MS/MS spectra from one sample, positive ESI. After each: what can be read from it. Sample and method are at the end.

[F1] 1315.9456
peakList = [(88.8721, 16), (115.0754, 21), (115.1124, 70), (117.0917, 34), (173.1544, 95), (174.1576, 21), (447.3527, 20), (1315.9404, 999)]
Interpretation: Fragments with one fitting formula: 173.1544 C10H21O2+, 117.0917 C6H13O2+, 115.1124 C7H15O+, 115.0754 C6H11O2+. No confident formula. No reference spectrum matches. Retention 6.9 min.

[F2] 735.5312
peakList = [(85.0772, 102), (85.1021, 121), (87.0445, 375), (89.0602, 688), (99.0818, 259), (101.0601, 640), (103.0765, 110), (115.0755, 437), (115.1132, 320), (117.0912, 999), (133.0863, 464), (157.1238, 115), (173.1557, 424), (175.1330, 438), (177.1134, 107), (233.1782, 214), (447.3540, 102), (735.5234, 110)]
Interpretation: Fragments with one fitting formula: 117.0912 C6H13O2+, 115.0755 C6H11O2+, 101.0601 C5H9O2+, 89.0602 C4H9O2+, 87.0445 C4H7O2+. No confident formula. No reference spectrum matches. Retention 7.0 min.

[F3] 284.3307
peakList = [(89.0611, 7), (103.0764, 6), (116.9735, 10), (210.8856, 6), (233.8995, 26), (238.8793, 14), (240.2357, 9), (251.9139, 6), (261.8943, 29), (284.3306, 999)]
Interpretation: Ion formula probably C19H42N+. This spectrum alone may not be enough to confirm it. Retention 7.2 min.

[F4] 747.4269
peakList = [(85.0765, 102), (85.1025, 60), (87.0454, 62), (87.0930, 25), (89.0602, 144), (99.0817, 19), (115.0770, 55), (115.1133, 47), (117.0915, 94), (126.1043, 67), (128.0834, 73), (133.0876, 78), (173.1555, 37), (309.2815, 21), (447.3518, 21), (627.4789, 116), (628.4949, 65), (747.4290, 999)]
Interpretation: Fragments with one fitting formula: 117.0915 C6H13O2+, 89.0602 C4H9O2+, 85.0765 C4H9N2+. No confident formula. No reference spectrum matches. Retention 7.3 min.

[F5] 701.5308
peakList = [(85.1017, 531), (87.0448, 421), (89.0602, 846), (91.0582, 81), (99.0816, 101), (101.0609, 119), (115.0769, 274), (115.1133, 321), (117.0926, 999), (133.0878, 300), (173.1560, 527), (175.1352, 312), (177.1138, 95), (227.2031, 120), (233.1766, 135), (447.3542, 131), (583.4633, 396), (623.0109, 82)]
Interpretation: Fragments with one fitting formula: 89.0602 C4H9O2+, 87.0448 C4H7O2+, 85.1017 C6H13+. No confident formula. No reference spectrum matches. Retention 7.3 min.

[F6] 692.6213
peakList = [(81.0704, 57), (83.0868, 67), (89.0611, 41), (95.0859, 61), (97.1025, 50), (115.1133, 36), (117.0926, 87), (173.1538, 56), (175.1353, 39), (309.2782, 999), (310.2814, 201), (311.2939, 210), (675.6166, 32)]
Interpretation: Fragments with one fitting formula: 173.1538 C10H21O2+, 95.0859 C7H11+, 81.0704 C6H9+. No confident formula. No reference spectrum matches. Retention 7.7 min.

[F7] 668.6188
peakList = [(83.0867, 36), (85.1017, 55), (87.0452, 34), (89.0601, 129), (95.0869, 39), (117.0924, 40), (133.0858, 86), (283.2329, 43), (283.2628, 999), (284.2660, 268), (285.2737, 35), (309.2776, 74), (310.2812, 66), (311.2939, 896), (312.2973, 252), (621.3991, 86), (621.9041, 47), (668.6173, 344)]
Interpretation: Ranked ion formulas (unconfirmed): C41H82NO5+ (46% of fragment height). If C41H82NO5+: main product ions: 311.2939 C20H39O2+, 283.2628 C18H35O2+, 85.1017 C6H13+. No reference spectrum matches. Retention 7.7 min.

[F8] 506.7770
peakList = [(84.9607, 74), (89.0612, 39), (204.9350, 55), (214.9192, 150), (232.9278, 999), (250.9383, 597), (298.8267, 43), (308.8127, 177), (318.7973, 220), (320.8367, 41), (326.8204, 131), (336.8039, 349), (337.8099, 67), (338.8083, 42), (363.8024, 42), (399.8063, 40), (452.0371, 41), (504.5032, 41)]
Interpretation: Reads as inorganic or metal-containing ion. (p = 0.80). Retention 7.9 min.

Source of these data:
Source given for the study: environmental samples
Mass spectrometer: Q Exactive
Setting: roommates apartment
Material: surface swab
Extract: 50% ethanol swab
Project: MS Human Habitat Group 4
Keywords: Room, floor, furniture, environment
Repository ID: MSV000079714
